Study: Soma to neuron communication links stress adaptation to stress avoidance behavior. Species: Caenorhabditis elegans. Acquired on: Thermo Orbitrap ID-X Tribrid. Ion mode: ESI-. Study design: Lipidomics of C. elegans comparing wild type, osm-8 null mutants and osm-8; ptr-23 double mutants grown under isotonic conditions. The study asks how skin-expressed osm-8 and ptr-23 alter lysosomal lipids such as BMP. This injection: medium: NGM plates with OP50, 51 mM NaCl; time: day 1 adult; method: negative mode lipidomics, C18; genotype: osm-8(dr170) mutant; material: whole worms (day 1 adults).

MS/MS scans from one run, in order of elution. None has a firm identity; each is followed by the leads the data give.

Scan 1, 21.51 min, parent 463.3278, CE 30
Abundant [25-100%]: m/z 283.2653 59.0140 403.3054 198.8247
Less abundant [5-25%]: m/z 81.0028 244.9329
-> Best ion formula, uncertain: C24H47O8-. This scan alone may not settle the call.

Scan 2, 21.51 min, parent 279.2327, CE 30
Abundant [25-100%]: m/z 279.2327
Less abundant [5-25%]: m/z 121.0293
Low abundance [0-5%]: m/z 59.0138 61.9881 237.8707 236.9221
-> Composition C18H31O2-; not identified further.

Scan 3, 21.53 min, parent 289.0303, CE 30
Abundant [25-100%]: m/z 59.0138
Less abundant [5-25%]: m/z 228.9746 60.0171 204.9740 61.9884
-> Tentative formulas, best first: C9H9N2O9- (score 0.26, explains 50%). The spectrum may be mixed.

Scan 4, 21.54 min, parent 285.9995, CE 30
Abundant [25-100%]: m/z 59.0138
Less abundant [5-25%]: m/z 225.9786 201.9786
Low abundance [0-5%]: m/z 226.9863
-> Neutral losses: C2H4O2 to 225.9786. Tentative formulas, best first: C5H10N3O7P2- (score 0.26, explains 81%); C6H10ClN3O6P- (score 0.17, explains 81%); C7H10Cl2N3O5- (score 0.10, explains 81%).

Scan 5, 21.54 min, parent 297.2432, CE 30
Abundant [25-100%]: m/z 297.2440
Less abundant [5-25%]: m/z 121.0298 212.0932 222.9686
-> Best ion formula, uncertain: C18H33O3-.

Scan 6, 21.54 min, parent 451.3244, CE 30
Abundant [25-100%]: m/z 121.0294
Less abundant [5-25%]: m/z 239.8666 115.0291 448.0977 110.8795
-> Tentative formulas, best first: C27H47O3S- (score 0.11, explains 41%).

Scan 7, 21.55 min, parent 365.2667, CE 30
Abundant [25-100%]: m/z 283.2641 [C18H35O2- (C2H3NaO2 lost)]
Less abundant [5-25%]: m/z 365.2659 [C20H38NaO4- precursor] 59.0138 [C2H3O2-] 157.9364
-> Best ion formula, uncertain: C20H38NaO4-. Another ion of the same compound would help confirm this. (p = 0.75)

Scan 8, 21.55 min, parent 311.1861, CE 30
Abundant [25-100%]: m/z 223.2066 [C15H27O- (C2O4 lost)]
Less abundant [5-25%]: m/z 83.0253 267.1971 [C16H27O3- (CO2 lost)] 98.0246 196.9662 155.1614 52.9675
-> Composition C17H27O5-; not identified further. This scan alone may not settle the call. (p = 0.97) The spectrum may be mixed.
